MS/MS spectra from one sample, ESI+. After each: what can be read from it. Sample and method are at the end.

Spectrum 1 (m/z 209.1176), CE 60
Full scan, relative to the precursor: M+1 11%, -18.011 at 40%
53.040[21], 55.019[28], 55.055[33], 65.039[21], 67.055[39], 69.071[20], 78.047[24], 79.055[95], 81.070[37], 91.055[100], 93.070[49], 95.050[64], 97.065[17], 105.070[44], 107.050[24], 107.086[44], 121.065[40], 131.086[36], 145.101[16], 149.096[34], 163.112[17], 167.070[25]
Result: Precursor loses C3H6 to 167.070, C2H4O2 to 149.096, CH2O2 + H2O to 145.101. Small ions: 121.065 C8H9O+, 107.086 C8H11+, 107.050 C7H7O+, 105.070 C8H9+, 97.065 C6H9O+, 95.050 C6H7O+, 93.070 C7H9+, 91.055 C7H7+, 81.070 C6H9+, 79.055 C6H7+, 69.071 C5H9+. Retention time: 3.5 min.

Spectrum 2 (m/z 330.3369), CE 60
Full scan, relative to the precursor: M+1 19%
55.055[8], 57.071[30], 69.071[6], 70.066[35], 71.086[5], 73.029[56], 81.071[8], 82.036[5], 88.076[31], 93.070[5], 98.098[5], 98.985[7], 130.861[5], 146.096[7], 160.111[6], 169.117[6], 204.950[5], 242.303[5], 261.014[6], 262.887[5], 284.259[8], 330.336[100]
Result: Small ions: 93.070 C7H9+, 88.076 C4H10NO+, 81.071 C6H9+, 73.029 C3H5O2+, 71.086 C5H11+, 69.071 C5H9+. Retention time: 6.3 min.

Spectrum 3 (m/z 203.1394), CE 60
55.935[8], 58.066[11] <C3H8N+>, 60.045[12] <C2H6NO+>, 70.066[21] <C4H8N+>, 72.045[14] <C3H6NO+>, 72.082[9] <C4H10N+>, 72.938[26], 84.082[21] <C5H10N+>, 85.029[5] <C4H5O2+>, 87.045[6] <C4H7O2+>, 90.948[12], 98.061[9] <C5H8NO+>, 100.076[100] <C5H10NO+>, 114.067[9], 114.092[5] <C6H12NO+ (loss of C3H7NO2)>, 116.071[11] <C5H10NO2+ (loss of C4H9NO)>, 123.080[11], 126.092[13] <C7H12NO+ (loss of C2H7NO2)>, 141.959[6], 143.118[6] <C7H15N2O+ (loss of C2H4O2)>, 159.969[10], 203.139[16] <C9H19N2O3+ (precursor)>
Result: Ion formula probably C9H19N2O3+. The spectrum may be mixed. Retention time: 2.2 min.

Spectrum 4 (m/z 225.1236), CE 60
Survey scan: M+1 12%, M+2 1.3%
56.050[9] <C3H6N+>, 67.055[7] <C5H7+>, 84.081[100] <C5H10N+>, 96.045[17] <C5H6NO+>, 130.086[15] <C6H12NO2+ (loss of C5H5NO)>, 225.123[6] <C11H17N2O3+ (precursor)>
Result: Ion formula C11H17N2O3+; adduct and structure open. Retention time: 1.4 min.
Candidates, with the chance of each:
2-amino-6-(3-hydroxypyridin-1-ium-1-yl)hexanoic acid, NC(CCCC[n+]1cccc(O)c1)C(=O)O as [M]+, p=0.22
NC(CCCCn1ccc(=O)cc1)C(=O)O as [M+H]+ (in silico), p=0.06
other, p=0.72

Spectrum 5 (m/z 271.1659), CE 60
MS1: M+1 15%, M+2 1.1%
55.055[41] <C4H7+>, 56.050[6] <C3H6N+>, 59.050[7] <C3H7O+>, 68.050[6] <C4H6N+>, 70.066[9] <C4H8N+>, 80.050[9] <C5H6N+>, 81.034[5] <C5H5O+>, 82.066[10] <C5H8N+>, 83.050[5] <C5H7O+>, 84.082[18] <C5H10N+>, 91.055[9] <C7H7+>, 94.066[20] <C6H8N+>, 98.097[12] <C6H12N+>, 101.061[5] <C5H9O2+>, 107.050[24] <C7H7O+>, 108.081[10] <C7H10N+>, 112.113[6] <C7H14N+>, 126.092[5] <C7H12NO+>, 136.076[11] <C8H10NO+>, 154.086[5] <C8H12NO2+>, 191.070[7], 271.165[100] <C13H23N2O4+ (precursor)>
Result: Ion formula probably C13H23N2O4+. Retention time: 2.9 min.
Candidates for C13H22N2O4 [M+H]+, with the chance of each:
O=C(O)CCCCN=CCC=NCCCCC(=O)O (in silico), p=0.20
other, p=0.80

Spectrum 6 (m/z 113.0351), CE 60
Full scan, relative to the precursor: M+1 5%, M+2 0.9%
68.014[6] <C3H2NO+ (loss of CH3NO)>, 70.030[93] <C3H4NO+ (loss of HNCO)>, 72.938[42], 90.948[9], 95.025[7] <C4H3N2O+ (loss of H2O)>, 96.009[57] <C4H2NO2+ (loss of NH3)>, 113.035[100] <C4H5N2O2+ (precursor)>
Result: [M+H]+ of C4H4N2O2, probably Uracil, O=c1cc[nH]c(=O)[nH]1. Retention time: 2.1 min.
Candidates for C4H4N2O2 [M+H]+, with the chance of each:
Uracil, O=c1cc[nH]c(=O)[nH]1, p=0.77
other, p=0.23

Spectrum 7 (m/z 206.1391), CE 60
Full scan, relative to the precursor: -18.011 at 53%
55.055[28] <C4H7+>, 55.935[16], 56.050[9] <C3H6N+>, 58.066[19] <C3H8N+>, 67.055[16] <C5H7+>, 70.066[11] <C4H8N+>, 71.050[16] <C4H7O+>, 72.938[39], 74.938[14], 83.050[10] <C5H7O+>, 85.066[37] <C5H9O+>, 90.948[18], 92.949[9], 100.076[10] <C5H10NO+>, 115.964[11], 133.975[11], 142.123[32] <C8H16NO+ (loss of CH2O2 + H2O)>, 146.081[10] <C6H12NO3+ (loss of C3H8O)>, 149.024[14], 150.026[14], 188.128[32], 206.139[100] <C9H20NO4+ (precursor)>
Result: Likely formula C9H19NO4 ([M+H]+, ion C9H20NO4+). Retention time: 2.3 min.

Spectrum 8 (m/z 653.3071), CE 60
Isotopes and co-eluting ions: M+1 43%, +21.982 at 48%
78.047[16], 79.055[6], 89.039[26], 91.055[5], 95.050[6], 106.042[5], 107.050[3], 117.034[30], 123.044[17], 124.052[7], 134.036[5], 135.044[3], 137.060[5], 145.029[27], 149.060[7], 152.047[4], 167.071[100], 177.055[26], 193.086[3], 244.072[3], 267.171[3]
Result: Small ions: 123.044 C7H7O2+, 95.050 C6H7O+, 89.039 C7H5+, 79.055 C6H7+. Retention time: 3.7 min.

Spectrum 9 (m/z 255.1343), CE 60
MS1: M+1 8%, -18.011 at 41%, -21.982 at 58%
55.055[10] <C4H7+>, 56.050[17] <C3H6N+>, 67.055[12] <C5H7+>, 68.050[5] <C4H6N+>, 70.066[7] <C4H8N+>, 80.050[16] <C5H6N+>, 82.066[10] <C5H8N+>, 84.082[100] <C5H10N+>, 91.055[5] <C7H7+>, 94.066[8] <C6H8N+>, 106.066[6] <C7H8N+>, 130.086[6] <C6H12NO2+>, 134.097[74] <C9H12N+>, 146.097[14] <C10H12N+>, 148.112[13] <C10H14N+>, 150.091[5] <C9H12NO+>, 175.123[6] <C11H15N2+ (loss of CH4O4)>, 191.118[6] <C11H15N2O+ (loss of CH2O2 + H2O)>, 192.102[11] <C11H14NO2+ (loss of CH5NO2)>, 197.128[7], 209.129[10] <C11H17N2O2+ (loss of CH2O2)>, 255.135[11] <C12H19N2O4+ (precursor)>
Result: Ion formula probably C12H19N2O4+. Class: Carboxylic acids and derivatives. Retention time: 2.8 min.
Candidates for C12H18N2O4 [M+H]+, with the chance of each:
Furosine, NC(CCCCNCC(=O)c1ccco1)C(=O)O, p=0.08
pyrraline, NC(CCCCn1c(C=O)ccc1CO)C(=O)O, p=0.08
CNC(CCCn1c(C=O)ccc1CO)C(=O)O (in silico), p=0.04
other, p=0.80

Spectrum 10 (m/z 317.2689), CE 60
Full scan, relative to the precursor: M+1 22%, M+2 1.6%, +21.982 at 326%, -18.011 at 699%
53.039[5] <C4H5+>, 55.055[100] <C4H7+>, 57.071[9] <C4H9+>, 67.055[58] <C5H7+>, 69.071[65] <C5H9+>, 79.055[38] <C6H7+>, 81.071[59] <C6H9+>, 83.086[29] <C6H11+>, 91.055[44] <C7H7+>, 93.070[46] <C7H9+>, 95.050[9] <C6H7O+>, 95.086[43] <C7H11+>, 97.102[18] <C7H13+>, 105.071[34] <C8H9+>, 107.086[29] <C8H11+>, 109.102[24] <C8H13+>, 119.086[17] <C9H11+>, 121.101[7] <C9H13+>, 133.101[8] <C10H13+>, 135.117[7] <C10H15+>, 149.133[22] <C11H17+>, 245.226[6]
Result: [M+H]+ of C18H36O4; probably 9,10-Dihydroxystearic acid, CCCCCCCCC(O)C(O)CCCCCCCC(=O)O or a near isomer. Class: Fatty Acyls. Retention time: 5.9 min.

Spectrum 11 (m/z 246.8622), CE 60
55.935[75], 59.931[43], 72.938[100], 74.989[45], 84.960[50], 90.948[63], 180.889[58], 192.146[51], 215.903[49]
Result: Reads as inorganic or metal-containing ion. Retention time: 0.2 min.

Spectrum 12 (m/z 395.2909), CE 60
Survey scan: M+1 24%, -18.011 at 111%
55.019[9] <C3H3O+>, 55.055[14] <C4H7+>, 67.055[51] <C5H7+>, 69.071[10] <C5H9+>, 70.066[100] <C4H8N+>, 79.055[24] <C6H7+>, 81.071[30] <C6H9+>, 87.092[15] <C4H11N2+>, 88.076[16] <C4H10NO+>, 91.055[32] <C7H7+>, 93.070[11] <C7H9+>, 95.086[11] <C7H11+>, 105.070[16] <C8H9+>, 117.070[10] <C9H9+>, 119.086[8] <C9H11+>, 129.070[13] <C10H9+>, 137.060[17] <C8H9O2+>, 138.063[9], 147.081[10] <C10H11O+>, 330.242[14], 359.269[13], 377.279[8]
Result: Ion formula probably C22H39N2O4+. Retention time: 3.7 min.

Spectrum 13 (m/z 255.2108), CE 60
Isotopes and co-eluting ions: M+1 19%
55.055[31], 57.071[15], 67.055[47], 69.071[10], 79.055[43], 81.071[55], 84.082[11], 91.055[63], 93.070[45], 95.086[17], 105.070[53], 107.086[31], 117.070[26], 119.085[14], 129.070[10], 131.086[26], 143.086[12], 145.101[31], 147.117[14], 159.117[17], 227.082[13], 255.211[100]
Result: Small ions: 129.070 C10H9+, 117.070 C9H9+, 107.086 C8H11+, 105.070 C8H9+, 95.086 C7H11+, 93.070 C7H9+, 91.055 C7H7+, 81.071 C6H9+, 79.055 C6H7+. Retention time: 4.6 min.

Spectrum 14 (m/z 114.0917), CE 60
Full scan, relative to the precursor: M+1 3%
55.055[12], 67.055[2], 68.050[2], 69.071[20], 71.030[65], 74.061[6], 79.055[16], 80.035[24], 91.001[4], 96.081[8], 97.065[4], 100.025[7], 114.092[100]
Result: Likely formula C6H11NO ([M+H]+, ion C6H12NO+). Retention time: 8.2 min.

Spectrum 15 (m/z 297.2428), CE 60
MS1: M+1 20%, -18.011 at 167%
53.040[10] <C4H5+>, 55.019[15] <C3H3O+>, 55.055[76] <C4H7+>, 57.071[15] <C4H9+>, 67.055[100] <C5H7+>, 69.071[52] <C5H9+>, 79.055[67] <C6H7+>, 81.071[85] <C6H9+>, 83.086[13] <C6H11+>, 91.055[25] <C7H7+>, 93.071[54] <C7H9+>, 95.050[5] <C6H7O+>, 95.086[73] <C7H11+>, 97.065[14] <C6H9O+>, 105.070[11] <C8H9+>, 107.086[17] <C8H11+>, 109.102[26] <C8H13+>, 121.102[19] <C9H13+>, 123.117[10] <C9H15+>, 135.117[5] <C10H15+>, 261.221[22], 279.232[29] <C18H31O2+ (loss of H2O)>
Result: Tentatively the lipid FA 18:2;O (C18H32O3, [M+H]+). Retention time: 7.5 min.

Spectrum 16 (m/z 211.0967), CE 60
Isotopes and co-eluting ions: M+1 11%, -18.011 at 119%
53.040[4], 55.935[6], 65.039[3], 66.047[5], 67.055[5] <C5H7+>, 78.047[37] <C6H6+•>, 79.055[7] <C6H7+>, 81.071[3], 91.055[7] <C7H7+>, 94.042[4], 95.050[12] <C6H7O+>, 105.034[4] <C7H5O+>, 106.042[7], 122.036[4], 123.044[38] <C7H7O2+ (loss of C4H8O2)>, 124.052[8], 128.951[4], 151.039[8] <C8H7O3+ (loss of C3H8O)>, 152.047[5], 167.071[100] <C9H11O3+ (loss of C2H4O)>
Result: Likely formula C11H14O4 ([M+H]+, ion C11H15O4+). Retention time: 3.8 min.

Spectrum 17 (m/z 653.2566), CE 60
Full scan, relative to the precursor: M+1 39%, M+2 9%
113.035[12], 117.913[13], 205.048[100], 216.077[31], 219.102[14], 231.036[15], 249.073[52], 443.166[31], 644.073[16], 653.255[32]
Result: Candidate ion formulas, none certain: C31H37N6O10+ (score 0.09, explains 84%). Small ions: 113.035 C4H5N2O2+. Retention time: 5.1 min.

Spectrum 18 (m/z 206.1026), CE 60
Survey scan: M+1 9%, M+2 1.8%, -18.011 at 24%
55.055[21] <C4H7+>, 56.050[24] <C3H6N+>, 58.066[24] <C3H8N+>, 60.045[20] <C2H6NO+>, 60.082[29] <C3H10N+>, 68.050[43] <C4H6N+>, 70.066[25] <C4H8N+>, 71.014[24] <C3H3O2+>, 80.050[41] <C5H6N+>, 82.066[26] <C5H8N+>, 83.050[22] <C5H7O+>, 84.082[55] <C5H10N+>, 94.066[23] <C6H8N+>, 96.081[30] <C6H10N+>, 98.061[30] <C5H8NO+>, 102.092[41] <C5H12NO+>, 106.066[24] <C7H8N+>, 124.076[39] <C7H10NO+ (loss of CH6O4)>, 142.086[46] <C7H12NO2+ (loss of CH2O2 + H2O)>, 160.097[52] <C7H14NO3+ (loss of CH2O2)>, 188.092[35] <C8H14NO4+ (loss of H2O)>, 206.103[100] <C8H16NO5+ (precursor)>
Result: Likely formula C8H15NO5 ([M+H]+, ion C8H16NO5+). Retention time: 1.4 min.

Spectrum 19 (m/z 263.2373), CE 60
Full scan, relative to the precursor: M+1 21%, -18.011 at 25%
55.055[32] <C4H7+>, 57.071[11] <C4H9+>, 67.055[97] <C5H7+>, 69.071[14] <C5H9+>, 79.055[45] <C6H7+>, 81.071[100] <C6H9+>, 83.086[5] <C6H11+>, 91.055[34] <C7H7+>, 93.071[37] <C7H9+>, 95.050[12] <C6H7O+>, 95.086[53] <C7H11+>, 105.070[23] <C8H9+>, 107.086[15] <C8H11+>, 109.101[17] <C8H13+>, 119.086[14] <C9H11+>, 121.102[15] <C9H13+>, 123.117[4] <C9H15+>, 133.101[5] <C10H13+>, 149.096[49] <C10H13O+>, 161.132[4] <C12H17+>, 245.226[13], 263.237[21] <C18H31O+ (precursor)>
Result: Ion formula C18H31O+; adduct and structure open. Retention time: 7.1 min.

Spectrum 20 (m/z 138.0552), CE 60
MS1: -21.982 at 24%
53.039[12] <C4H5+ (loss of C3H3NO2)>, 55.019[8] <C3H3O+ (loss of C4H5NO)>, 55.935[21], 56.943[18], 56.966[71], 65.039[55] <C5H5+ (loss of C2H3NO2)>, 67.055[7] <C5H7+ (loss of C2HNO2)>, 72.938[21], 90.948[6], 92.050[3] <C6H6N+ (loss of CH2O2)>, 93.058[23] <C6H7N+•>, 93.071[3], 94.066[46] <C6H8N+ (loss of CO2)>, 95.050[51] <C6H7O+ (loss of HNCO)>, 105.045[10], 110.061[7] <C6H8NO+ (loss of CO)>, 111.045[5] <C6H7O2+ (loss of HCN)>, 113.964[10], 120.045[8] <C7H6NO+ (loss of H2O)>, 121.029[12] <C7H5O2+ (loss of NH3)>, 131.974[4], 138.055[100] <C7H8NO2+ (precursor)>
Result: Ion formula C7H8NO2+; adduct and structure open. Class: Benzene and substituted derivatives. Retention time: 3.1 min.

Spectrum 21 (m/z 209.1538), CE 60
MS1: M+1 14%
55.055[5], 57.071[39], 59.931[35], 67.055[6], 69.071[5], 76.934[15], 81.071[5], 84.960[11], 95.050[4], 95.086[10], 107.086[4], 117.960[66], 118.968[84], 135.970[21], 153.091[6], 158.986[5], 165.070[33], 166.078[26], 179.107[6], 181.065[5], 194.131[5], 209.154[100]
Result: Ion formula probably C13H21O2+. The call may need more than this one scan. Some main peaks are unassigned, so the spectrum may be mixed. Retention time: 8.0 min.

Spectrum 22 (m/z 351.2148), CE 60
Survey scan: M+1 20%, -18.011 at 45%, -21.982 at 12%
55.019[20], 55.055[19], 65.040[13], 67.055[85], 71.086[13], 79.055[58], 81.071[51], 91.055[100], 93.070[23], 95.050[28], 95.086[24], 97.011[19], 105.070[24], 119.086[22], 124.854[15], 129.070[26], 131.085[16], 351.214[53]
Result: Small ions: 129.070 C10H9+, 119.086 C9H11+, 105.070 C8H9+, 95.086 C7H11+, 95.050 C6H7O+, 93.070 C7H9+, 91.055 C7H7+, 81.071 C6H9+, 79.055 C6H7+, 71.086 C5H11+. Retention time: 4.7 min.

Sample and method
Organism or sample type: Rattus norvegicus
Instrument: Thermo Q Exactive Orbitrap
This injection: treatment: normal saline (CCl4 model control); time: 2 weeks; health: CCl4-induced liver fibrosis; material: feces; chromatography: Reversed phase; ACQUITY UPLC HSS T3 (100 x 2.1mm, 1.8um)
Dataset: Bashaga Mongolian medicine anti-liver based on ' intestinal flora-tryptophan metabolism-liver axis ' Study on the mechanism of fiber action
